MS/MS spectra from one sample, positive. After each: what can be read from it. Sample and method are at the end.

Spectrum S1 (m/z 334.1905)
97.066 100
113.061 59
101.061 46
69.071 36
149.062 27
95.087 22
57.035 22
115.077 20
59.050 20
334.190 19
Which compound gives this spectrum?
Candidate ion formulas, none certain: C15H28NO7+ (score 0.19, explains 100%). Fragments with one fitting formula: 115.077 C6H11O2+, 95.087 C7H11+, 69.071 C5H9+, 59.050 C3H7O+, 57.035 C3H5O+. Observed at 5.6 min.

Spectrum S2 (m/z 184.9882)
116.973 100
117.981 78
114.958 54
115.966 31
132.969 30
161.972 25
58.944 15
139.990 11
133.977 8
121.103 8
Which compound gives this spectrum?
Likely inorganic or metal-containing ion. (p = 0.80). Observed at 5.6 min.

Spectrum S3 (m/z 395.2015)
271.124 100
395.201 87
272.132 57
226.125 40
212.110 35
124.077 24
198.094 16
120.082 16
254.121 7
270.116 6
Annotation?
Ion formula probably C23H27N2O4+. This scan alone may not settle the call. (p = 0.78). Observed at 5.6 min.
Annotated peaks: 395.201 precursor | 226.125 C15H16NO+ | 212.110 C14H14NO+ | 198.094 C13H12NO+ | 124.077 C7H10NO+ | 120.082 C8H10N+

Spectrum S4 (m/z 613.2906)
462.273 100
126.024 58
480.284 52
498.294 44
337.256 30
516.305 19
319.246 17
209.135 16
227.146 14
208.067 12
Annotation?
Tentatively 3-Sulfocholyltaurine, CC(CCC(=O)NCCS(=O)(=O)O)C1CCC2C3C(O)CC4CC(OS(=O)(=O)O)CCC4(C)C3CC(O)C12C or a related isomer (C26H45NO10S2, [M+NH4]+). Class: Steroids and steroid derivatives. (p = 0.52). Observed at 5.6 min.
Annotated peaks: 498.294 C23H48NO6S2+ | 126.024 C2H8NO3S+
Candidates for C26H45NO10S2 [M+NH4]+, with the chance of each: 3-Sulfocholyltaurine, CC(CCC(=O)NCCS(=O)(=O)O)C1CCC2C3C(O)CC4CC(OS(=O)(=O)O)CCC4(C)C3CC(O)C12C, p=26% | CC(CCC(=O)NCCS(=O)(=O)O)C1CCC2C3C(OS(=O)(=O)O)CC4CC(O)CCC4(C)C3CC(O)C12C, p=16% | not listed, p=58%

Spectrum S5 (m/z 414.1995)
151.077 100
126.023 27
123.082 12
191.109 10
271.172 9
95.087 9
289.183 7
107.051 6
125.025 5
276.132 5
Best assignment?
C20H32NO6S+; most likely C20H31NO6S as [M+H]+. No structure assigned. This scan alone may not settle the call. (p = 0.78). Observed at 5.6 min.
Annotated peaks: 191.109 C9H19O2S+ | 126.023 C2H8NO3S+ | 125.025 C6H5O3+ | 123.082 C8H11O+ | 107.051 C7H7O+ | 95.087 C7H11+
Candidates for C20H31NO6S [M+H]+, with the chance of each: Cc1c(O)cc2c(c1C)OC(C)(CCCC(C)C(=O)NCCS(=O)(=O)O)CC2 (in silico), p=15% | not listed, p=85%

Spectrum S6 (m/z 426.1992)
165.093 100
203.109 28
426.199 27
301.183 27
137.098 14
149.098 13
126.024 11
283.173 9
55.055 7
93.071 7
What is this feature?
Ion formula probably C21H32NO6S+. This scan alone may not settle the call. (p = 0.68). Observed at 5.6 min.
Annotated peaks: 426.199 precursor | 165.093 C7H17O2S+ | 137.098 C9H13O+ | 126.024 C2H8NO3S+ | 93.071 C7H9+ | 55.055 C4H7+

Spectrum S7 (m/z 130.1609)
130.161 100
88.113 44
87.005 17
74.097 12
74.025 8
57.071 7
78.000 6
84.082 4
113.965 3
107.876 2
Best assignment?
Ion formula C8H20N+; adduct and structure open. This scan alone may not settle the call. (p = 0.95). Observed at 5.7 min.
Annotated peaks: 130.161 precursor | 88.113 C5H14N+ (loss of C3H6) | 74.097 C4H12N+ (loss of C4H8) | 57.071 C4H9+ (loss of C4H11N)

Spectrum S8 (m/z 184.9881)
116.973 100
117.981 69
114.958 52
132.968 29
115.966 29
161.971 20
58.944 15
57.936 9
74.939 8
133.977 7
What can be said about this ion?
Likely inorganic or metal-containing ion. (p = 0.80). Observed at 5.7 min.

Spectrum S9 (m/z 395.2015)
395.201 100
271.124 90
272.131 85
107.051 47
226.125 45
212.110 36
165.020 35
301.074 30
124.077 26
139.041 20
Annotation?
Ion formula probably C23H27N2O4+. This scan alone may not settle the call. (p = 0.86). Observed at 5.7 min.
Annotated peaks: 395.201 precursor | 226.125 C15H16NO+ | 212.110 C14H14NO+ | 139.041 C7H7O3+ | 124.077 C7H10NO+ | 107.051 C7H7O+

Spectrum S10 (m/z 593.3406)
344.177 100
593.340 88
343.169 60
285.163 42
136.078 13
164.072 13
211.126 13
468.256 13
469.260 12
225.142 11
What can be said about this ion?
Ion formula probably C33H45N4O6+. This scan alone may not settle the call. (p = 0.70). Observed at 5.7 min.
Annotated peaks: 593.340 precursor | 469.260 C28H37O6+ | 468.256 C31H34NO3+ | 344.177 C22H22N3O+ | 211.126 C14H15N2+ | 164.072 C9H10NO2+ | 136.078 C8H10NO+
Candidates for C33H44N4O6 [M+H]+, with the chance of each: CCC1=C(C)C(CC2=NC(=Cc3[nH]c(CC4NC(=O)C(C)C4CC)c(C)c3CCC(=O)O)C(CCC(=O)O)=C2C)NC1=O (in silico), p=10% | not listed, p=90%

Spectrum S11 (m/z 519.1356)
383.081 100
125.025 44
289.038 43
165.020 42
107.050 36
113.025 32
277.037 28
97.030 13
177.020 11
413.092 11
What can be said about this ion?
Ion formula probably C28H23O10+. This scan alone may not settle the call. (p = 0.52). Observed at 5.7 min.
Annotated peaks: 383.081 C20H15O8+ | 289.038 C14H9O7+ | 277.037 C13H9O7+ | 177.020 C9H5O4+ | 165.020 C8H5O4+ | 125.025 C6H5O3+ | 113.025 C5H5O3+ | 107.050 C7H7O+ | 97.030 C5H5O2+

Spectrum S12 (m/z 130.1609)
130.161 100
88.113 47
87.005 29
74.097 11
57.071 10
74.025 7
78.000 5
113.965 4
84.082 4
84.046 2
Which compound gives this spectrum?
Ion formula probably C8H20N+. Class: Organonitrogen compounds. This scan alone may not settle the call. (p = 0.90). Observed at 5.7 min.
Annotated peaks: 130.161 precursor | 88.113 C5H14N+ (loss of C3H6) | 74.097 C4H12N+ (loss of C4H8) | 57.071 C4H9+ (loss of C4H11N)

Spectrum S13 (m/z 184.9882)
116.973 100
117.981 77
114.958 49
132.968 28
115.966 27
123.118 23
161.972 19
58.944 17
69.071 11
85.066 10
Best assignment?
Likely inorganic or metal-containing ion. (p = 0.80). Observed at 5.7 min.

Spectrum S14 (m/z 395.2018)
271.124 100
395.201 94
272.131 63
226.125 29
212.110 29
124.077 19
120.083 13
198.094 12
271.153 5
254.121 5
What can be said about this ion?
Ion formula probably C23H27N2O4+. This scan alone may not settle the call. (p = 0.84). Observed at 5.8 min.
Annotated peaks: 395.201 precursor | 226.125 C15H16NO+ | 212.110 C14H14NO+ | 198.094 C13H12NO+ | 124.077 C7H10NO+ | 120.083 C8H10N+

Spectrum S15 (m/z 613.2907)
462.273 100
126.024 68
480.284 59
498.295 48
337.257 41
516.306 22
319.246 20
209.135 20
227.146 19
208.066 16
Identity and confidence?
Tentatively 3-Sulfocholyltaurine, CC(CCC(=O)NCCS(=O)(=O)O)C1CCC2C3C(O)CC4CC(OS(=O)(=O)O)CCC4(C)C3CC(O)C12C or a related isomer (C26H45NO10S2, [M+NH4]+). (p = 0.52). Observed at 5.8 min.
Annotated peaks: 498.295 C23H48NO6S2+ | 227.146 C13H23OS+ | 126.024 C2H8NO3S+
Candidates for C26H45NO10S2 [M+NH4]+, with the chance of each: 3-Sulfocholyltaurine, CC(CCC(=O)NCCS(=O)(=O)O)C1CCC2C3C(O)CC4CC(OS(=O)(=O)O)CCC4(C)C3CC(O)C12C, p=26% | CC(CCC(=O)NCCS(=O)(=O)O)C1CCC2C3C(OS(=O)(=O)O)CC4CC(O)CCC4(C)C3CC(O)C12C, p=16% | not listed, p=58%

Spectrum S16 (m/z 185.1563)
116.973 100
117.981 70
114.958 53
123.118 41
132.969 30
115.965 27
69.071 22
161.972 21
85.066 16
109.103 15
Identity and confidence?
Ion formula C11H21O2+; adduct and structure open. This scan alone may not settle the call. Much of the strong signal is not assigned to this ion. Observed at 5.8 min.

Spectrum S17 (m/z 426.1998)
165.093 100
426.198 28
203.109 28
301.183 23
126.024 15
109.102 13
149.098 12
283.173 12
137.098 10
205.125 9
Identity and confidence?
Fragments with one fitting formula: 137.098 C9H13O+, 109.102 C8H13+. Observed at 5.8 min.

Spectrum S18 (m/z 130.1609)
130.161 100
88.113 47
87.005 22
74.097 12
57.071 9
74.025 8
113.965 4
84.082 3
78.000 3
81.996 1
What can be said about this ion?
Ion formula C8H20N+; adduct and structure open. This scan alone may not settle the call. (p = 0.95). Observed at 5.8 min.
Annotated peaks: 130.161 precursor | 88.113 C5H14N+ (loss of C3H6) | 74.097 C4H12N+ (loss of C4H8) | 57.071 C4H9+ (loss of C4H11N)

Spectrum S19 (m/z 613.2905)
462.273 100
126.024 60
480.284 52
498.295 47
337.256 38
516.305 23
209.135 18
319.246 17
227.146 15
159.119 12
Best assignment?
Tentatively 3-Sulfocholyltaurine, CC(CCC(=O)NCCS(=O)(=O)O)C1CCC2C3C(O)CC4CC(OS(=O)(=O)O)CCC4(C)C3CC(O)C12C or a related isomer (C26H45NO10S2, [M+NH4]+). (p = 0.52). Observed at 5.8 min.
Annotated peaks: 498.295 C23H48NO6S2+ | 159.119 C9H19S+ | 126.024 C2H8NO3S+
Candidates for C26H45NO10S2 [M+NH4]+, with the chance of each: 3-Sulfocholyltaurine, CC(CCC(=O)NCCS(=O)(=O)O)C1CCC2C3C(O)CC4CC(OS(=O)(=O)O)CCC4(C)C3CC(O)C12C, p=26% | CC(CCC(=O)NCCS(=O)(=O)O)C1CCC2C3C(OS(=O)(=O)O)CC4CC(O)CCC4(C)C3CC(O)C12C, p=16% | not listed, p=58%

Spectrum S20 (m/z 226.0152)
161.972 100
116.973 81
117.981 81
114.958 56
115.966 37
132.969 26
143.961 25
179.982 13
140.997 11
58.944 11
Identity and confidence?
Likely inorganic or metal-containing ion. (p = 0.80). Observed at 5.8 min.

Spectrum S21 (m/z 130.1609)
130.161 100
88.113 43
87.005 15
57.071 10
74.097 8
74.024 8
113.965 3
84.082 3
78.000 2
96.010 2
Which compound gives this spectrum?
Ion formula C8H20N+; adduct and structure open. This scan alone may not settle the call. (p = 0.92). Observed at 5.9 min.
Annotated peaks: 130.161 precursor | 88.113 C5H14N+ (loss of C3H6) | 74.097 C4H12N+ (loss of C4H8) | 57.071 C4H9+ (loss of C4H11N)

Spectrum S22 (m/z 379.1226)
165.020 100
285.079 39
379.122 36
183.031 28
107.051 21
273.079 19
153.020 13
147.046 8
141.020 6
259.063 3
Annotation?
Ion formula probably C22H19O6+. This scan alone may not settle the call. Observed at 5.9 min.

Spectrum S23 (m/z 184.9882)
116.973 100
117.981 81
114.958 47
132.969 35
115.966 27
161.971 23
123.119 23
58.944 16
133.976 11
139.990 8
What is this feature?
Likely inorganic or metal-containing ion. (p = 0.80). Observed at 5.9 min.

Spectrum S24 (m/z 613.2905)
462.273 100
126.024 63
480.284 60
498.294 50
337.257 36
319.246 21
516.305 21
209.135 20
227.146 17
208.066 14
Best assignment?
Tentatively 3-Sulfocholyltaurine, CC(CCC(=O)NCCS(=O)(=O)O)C1CCC2C3C(O)CC4CC(OS(=O)(=O)O)CCC4(C)C3CC(O)C12C or a related isomer (C26H45NO10S2, [M+NH4]+). (p = 0.52). Observed at 5.9 min.
Annotated peaks: 498.294 C23H48NO6S2+ | 227.146 C13H23OS+ | 126.024 C2H8NO3S+
Candidates for C26H45NO10S2 [M+NH4]+, with the chance of each: 3-Sulfocholyltaurine, CC(CCC(=O)NCCS(=O)(=O)O)C1CCC2C3C(O)CC4CC(OS(=O)(=O)O)CCC4(C)C3CC(O)C12C, p=26% | CC(CCC(=O)NCCS(=O)(=O)O)C1CCC2C3C(OS(=O)(=O)O)CC4CC(O)CCC4(C)C3CC(O)C12C, p=16% | not listed, p=58%

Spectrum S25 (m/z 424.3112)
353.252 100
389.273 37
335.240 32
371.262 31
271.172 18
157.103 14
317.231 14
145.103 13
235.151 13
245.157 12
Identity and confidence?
[M+NH4]+ of C24H38O5; best candidate, uncertain: 3-Dehydrocholic acid, CC(CCC(=O)O)C1CCC2C3C(O)CC4CC(=O)CCC4(C)C3CC(O)C12C. Class: Steroids and steroid derivatives. This scan alone may not settle the call. (p = 0.51). Observed at 5.9 min.
Annotated peaks: 389.273 C24H37O4+ (loss of H2O + NH3) | 371.262 C24H35O3+ (loss of 2 H2O + NH3) | 353.252 C24H33O2+ (loss of H9NO3) | 335.240 C24H31O+ (loss of H11NO4) | 317.231 C17H33O5+ | 145.103 C11H13+
Candidates for C24H38O5 [M+NH4]+, with the chance of each: 3-Dehydrocholic acid, CC(CCC(=O)O)C1CCC2C3C(O)CC4CC(=O)CCC4(C)C3CC(O)C12C, p=51% | 6beta,12alpha-Dihydroxy-3-oxo-5beta-cholan-24-oic Acid, CC(CCC(=O)O)C1CCC2C3CC(O)C4CC(=O)CCC4(C)C3CC(O)C12C, p=14% | CC(CCC(=O)O)C1CCC2C3CCC4CC(O)CC(=O)C4(C)C3CC(O)C12C, p=5% | not listed, p=30%

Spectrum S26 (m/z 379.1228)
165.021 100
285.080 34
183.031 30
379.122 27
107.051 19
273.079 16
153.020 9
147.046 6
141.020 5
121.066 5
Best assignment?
Ion formula probably C22H19O6+. This scan alone may not settle the call. Much of the strong signal is not assigned to this ion. Observed at 5.9 min.

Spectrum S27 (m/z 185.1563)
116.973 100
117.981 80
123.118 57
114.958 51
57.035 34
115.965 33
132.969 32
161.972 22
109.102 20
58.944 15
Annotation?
Ion formula probably C11H21O2+. This scan alone may not settle the call. Much of the strong signal is not assigned to this ion. Observed at 5.9 min.

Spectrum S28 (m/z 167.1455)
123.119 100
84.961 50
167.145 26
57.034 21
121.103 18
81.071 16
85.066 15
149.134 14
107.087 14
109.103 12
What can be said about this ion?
C11H19O+; most likely C11H18O as [M+H]+. No structure assigned. (p = 0.82). Observed at 5.9 min.
Annotated peaks: 167.145 precursor | 149.134 C11H17+ (loss of H2O) | 123.119 C9H15+ (loss of C2H4O) | 109.103 C8H13+ (loss of C3H6O) | 107.087 C8H11+ (loss of C3H8O) | 85.066 C5H9O+ (loss of C6H10) | 81.071 C6H9+ (loss of C5H10O) | 57.034 C3H5O+
Candidates for C11H18O [M+H]+, with the chance of each: 2,6,6-Trimethyl-1-cyclohexene-1-acetaldehyde, CC1=C(CC=O)C(C)(C)CCC1, p=42% | 2-[(1S)-2,2,4-trimethylcyclohex-3-en-1-yl]acetaldehyde, CC1=CC(C)(C)C(CC=O)CC1, p=5% | 2-(1,5,5-trimethylcyclohex-2-en-1-yl)acetaldehyde, CC1(C)CC=CC(C)(CC=O)C1, p=4% | not listed, p=49%

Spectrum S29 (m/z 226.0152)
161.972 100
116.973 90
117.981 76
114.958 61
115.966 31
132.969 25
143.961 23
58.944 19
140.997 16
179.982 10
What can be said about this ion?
Likely inorganic or metal-containing ion. (p = 0.80). Observed at 5.9 min.

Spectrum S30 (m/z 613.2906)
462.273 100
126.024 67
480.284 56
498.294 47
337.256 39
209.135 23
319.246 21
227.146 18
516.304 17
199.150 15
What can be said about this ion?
Tentatively 3-Sulfocholyltaurine, CC(CCC(=O)NCCS(=O)(=O)O)C1CCC2C3C(O)CC4CC(OS(=O)(=O)O)CCC4(C)C3CC(O)C12C or a related isomer (C26H45NO10S2, [M+NH4]+). (p = 0.52). Observed at 5.9 min.
Annotated peaks: 498.294 C23H48NO6S2+ | 126.024 C2H8NO3S+
Candidates for C26H45NO10S2 [M+NH4]+, with the chance of each: 3-Sulfocholyltaurine, CC(CCC(=O)NCCS(=O)(=O)O)C1CCC2C3C(O)CC4CC(OS(=O)(=O)O)CCC4(C)C3CC(O)C12C, p=26% | CC(CCC(=O)NCCS(=O)(=O)O)C1CCC2C3C(OS(=O)(=O)O)CC4CC(O)CCC4(C)C3CC(O)C12C, p=16% | not listed, p=58%

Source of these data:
Organism: Mus musculus
Acquired on: Q Exactive
Study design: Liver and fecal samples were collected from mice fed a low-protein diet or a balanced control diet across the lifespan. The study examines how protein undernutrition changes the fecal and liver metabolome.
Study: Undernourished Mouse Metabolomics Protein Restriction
